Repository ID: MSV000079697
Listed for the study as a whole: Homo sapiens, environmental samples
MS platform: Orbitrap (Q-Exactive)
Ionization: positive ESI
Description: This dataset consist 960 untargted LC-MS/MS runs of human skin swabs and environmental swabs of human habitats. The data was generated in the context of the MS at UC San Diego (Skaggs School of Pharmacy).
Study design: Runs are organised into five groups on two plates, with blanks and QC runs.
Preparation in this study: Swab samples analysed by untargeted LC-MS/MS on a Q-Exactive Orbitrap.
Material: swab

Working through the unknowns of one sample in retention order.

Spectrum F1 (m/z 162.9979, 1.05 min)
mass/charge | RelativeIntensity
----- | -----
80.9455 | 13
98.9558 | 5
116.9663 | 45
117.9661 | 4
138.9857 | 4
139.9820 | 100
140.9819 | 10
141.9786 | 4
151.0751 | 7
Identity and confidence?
Likely inorganic or metal-containing ion. (p = 0.80)

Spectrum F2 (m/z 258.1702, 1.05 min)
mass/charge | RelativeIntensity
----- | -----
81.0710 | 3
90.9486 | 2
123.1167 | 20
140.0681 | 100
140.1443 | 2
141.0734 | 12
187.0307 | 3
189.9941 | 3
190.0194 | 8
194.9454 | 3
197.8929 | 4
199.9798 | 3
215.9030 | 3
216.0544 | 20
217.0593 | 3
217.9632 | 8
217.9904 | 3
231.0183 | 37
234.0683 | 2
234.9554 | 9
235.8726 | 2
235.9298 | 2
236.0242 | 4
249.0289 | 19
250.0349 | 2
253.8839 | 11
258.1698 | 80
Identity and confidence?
Ion formula C13H24NO4+; adduct and structure open. This scan alone may not settle the call. Some main peaks are unassigned, so the spectrum may be mixed.

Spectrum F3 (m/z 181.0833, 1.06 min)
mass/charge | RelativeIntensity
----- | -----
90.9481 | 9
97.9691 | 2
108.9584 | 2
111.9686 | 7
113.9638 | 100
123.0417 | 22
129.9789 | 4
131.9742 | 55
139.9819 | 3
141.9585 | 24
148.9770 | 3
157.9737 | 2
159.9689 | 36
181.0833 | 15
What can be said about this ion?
Likely inorganic or metal-containing ion. (p = 0.80)

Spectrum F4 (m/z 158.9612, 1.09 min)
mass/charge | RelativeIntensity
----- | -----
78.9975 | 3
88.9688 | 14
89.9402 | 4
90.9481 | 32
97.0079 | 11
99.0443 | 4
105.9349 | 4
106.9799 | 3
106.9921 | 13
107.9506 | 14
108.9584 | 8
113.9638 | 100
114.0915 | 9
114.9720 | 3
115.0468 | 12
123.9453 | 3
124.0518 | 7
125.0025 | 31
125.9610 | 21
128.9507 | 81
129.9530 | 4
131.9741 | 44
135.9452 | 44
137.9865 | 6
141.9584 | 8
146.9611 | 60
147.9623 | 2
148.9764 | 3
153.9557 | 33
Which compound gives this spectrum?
Likely inorganic or metal-containing ion. (p = 0.80)

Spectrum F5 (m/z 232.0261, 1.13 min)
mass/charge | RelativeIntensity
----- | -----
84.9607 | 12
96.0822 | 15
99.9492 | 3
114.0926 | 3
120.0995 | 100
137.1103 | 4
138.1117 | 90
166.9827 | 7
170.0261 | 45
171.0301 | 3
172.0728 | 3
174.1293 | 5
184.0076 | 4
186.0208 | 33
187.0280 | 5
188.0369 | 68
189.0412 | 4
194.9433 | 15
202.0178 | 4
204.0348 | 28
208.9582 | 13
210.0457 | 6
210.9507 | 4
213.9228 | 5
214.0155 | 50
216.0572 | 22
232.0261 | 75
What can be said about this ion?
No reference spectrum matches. No confident formula. Mass differences fit H2O to 214.0155, CO2 to 188.0369, CH2O2 to 186.0208.

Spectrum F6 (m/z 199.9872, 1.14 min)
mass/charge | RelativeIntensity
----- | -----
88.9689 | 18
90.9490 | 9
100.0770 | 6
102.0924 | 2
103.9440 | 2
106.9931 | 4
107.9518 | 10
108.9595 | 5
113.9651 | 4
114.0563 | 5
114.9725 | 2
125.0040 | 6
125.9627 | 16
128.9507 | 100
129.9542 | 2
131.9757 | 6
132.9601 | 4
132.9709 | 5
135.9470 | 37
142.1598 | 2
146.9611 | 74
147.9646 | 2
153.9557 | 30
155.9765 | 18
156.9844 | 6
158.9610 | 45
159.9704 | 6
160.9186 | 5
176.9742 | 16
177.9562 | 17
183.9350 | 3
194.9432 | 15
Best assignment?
Likely inorganic or metal-containing ion. (p = 0.80)

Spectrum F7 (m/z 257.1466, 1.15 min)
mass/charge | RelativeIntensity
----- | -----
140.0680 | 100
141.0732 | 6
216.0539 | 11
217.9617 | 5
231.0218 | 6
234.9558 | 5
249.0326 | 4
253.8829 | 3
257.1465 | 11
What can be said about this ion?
Ion formula C10H22N2NaO4+; adduct and structure open. This scan alone may not settle the call. (p = 0.96)

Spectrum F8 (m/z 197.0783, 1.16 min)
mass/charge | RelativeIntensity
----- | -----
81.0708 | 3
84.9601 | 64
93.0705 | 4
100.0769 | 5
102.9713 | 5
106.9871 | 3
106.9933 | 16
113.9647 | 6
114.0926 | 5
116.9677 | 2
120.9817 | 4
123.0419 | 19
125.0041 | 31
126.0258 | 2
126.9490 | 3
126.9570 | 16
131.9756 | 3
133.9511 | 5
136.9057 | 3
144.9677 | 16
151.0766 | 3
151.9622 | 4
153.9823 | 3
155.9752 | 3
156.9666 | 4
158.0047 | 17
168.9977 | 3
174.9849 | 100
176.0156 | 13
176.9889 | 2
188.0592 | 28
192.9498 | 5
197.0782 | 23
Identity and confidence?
Ion formula probably C8H14NaO4+. This scan alone may not settle the call. Some main peaks are unassigned, so the spectrum may be mixed.

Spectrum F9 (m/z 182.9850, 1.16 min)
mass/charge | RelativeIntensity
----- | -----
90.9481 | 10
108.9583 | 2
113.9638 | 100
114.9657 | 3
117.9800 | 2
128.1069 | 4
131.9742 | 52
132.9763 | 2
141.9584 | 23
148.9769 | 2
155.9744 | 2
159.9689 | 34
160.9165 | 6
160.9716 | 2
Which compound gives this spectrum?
Likely inorganic or metal-containing ion. (p = 0.80)

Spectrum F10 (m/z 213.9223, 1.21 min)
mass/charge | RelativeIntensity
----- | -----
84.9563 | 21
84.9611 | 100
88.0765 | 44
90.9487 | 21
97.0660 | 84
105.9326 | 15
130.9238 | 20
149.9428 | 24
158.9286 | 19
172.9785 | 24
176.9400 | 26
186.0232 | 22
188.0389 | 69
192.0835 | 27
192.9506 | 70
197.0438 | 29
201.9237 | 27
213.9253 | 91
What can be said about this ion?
Likely inorganic or metal-containing ion. This scan alone may not settle the call. (p = 0.78)

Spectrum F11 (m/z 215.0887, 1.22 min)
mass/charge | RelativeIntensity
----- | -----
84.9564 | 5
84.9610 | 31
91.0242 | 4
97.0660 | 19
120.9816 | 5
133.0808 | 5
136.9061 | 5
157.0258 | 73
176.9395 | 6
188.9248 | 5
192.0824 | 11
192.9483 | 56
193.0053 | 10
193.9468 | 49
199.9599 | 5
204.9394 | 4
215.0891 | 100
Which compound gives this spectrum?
Ion formula probably C8H16NaO5+. Another ion of the same compound would help confirm this. Some main peaks are unassigned, so the spectrum may be mixed.

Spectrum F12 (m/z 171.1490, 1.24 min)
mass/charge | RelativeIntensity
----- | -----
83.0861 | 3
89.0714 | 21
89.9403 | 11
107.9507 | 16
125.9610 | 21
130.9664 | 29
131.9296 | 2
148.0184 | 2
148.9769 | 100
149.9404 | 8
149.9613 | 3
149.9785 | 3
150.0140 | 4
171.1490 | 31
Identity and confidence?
Ion formula probably C9H19N2O+. This scan alone may not settle the call. Some main peaks are unassigned, so the spectrum may be mixed.

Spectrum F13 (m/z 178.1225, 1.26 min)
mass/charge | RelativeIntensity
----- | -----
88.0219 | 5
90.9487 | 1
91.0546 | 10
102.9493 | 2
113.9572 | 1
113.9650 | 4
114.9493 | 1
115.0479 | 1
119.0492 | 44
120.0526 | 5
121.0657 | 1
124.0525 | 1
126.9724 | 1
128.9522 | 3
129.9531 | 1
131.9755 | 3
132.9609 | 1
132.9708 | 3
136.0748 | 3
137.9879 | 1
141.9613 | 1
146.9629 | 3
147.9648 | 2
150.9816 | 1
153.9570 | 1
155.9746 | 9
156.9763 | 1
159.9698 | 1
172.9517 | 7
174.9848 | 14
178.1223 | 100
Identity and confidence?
Ion formula probably C11H16NO+. (p = 0.87)

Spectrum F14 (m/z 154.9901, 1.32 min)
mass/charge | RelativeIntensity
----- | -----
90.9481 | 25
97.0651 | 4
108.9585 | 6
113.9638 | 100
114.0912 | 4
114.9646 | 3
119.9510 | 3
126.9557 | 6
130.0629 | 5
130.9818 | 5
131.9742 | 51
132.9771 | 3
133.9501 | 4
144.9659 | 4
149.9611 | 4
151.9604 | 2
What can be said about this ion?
Likely inorganic or metal-containing ion. (p = 0.80)

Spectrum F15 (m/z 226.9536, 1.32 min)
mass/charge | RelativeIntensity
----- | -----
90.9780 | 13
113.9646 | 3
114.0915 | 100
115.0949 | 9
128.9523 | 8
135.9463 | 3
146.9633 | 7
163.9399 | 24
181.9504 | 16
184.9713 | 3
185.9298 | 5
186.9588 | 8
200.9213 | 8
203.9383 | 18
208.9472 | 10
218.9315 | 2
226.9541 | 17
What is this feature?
Likely inorganic or metal-containing ion. (p = 0.80)

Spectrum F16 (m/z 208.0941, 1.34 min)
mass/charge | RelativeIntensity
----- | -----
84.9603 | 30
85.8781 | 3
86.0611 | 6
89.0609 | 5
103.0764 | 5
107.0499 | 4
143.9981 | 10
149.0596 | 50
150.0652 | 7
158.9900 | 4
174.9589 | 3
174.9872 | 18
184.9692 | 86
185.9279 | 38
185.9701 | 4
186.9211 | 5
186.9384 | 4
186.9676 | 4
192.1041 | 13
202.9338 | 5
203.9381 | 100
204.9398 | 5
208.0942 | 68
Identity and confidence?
Ion formula C9H15NNaO3+; adduct and structure open. Another ion of the same compound would help confirm this. Some main peaks are unassigned, so the spectrum may be mixed.
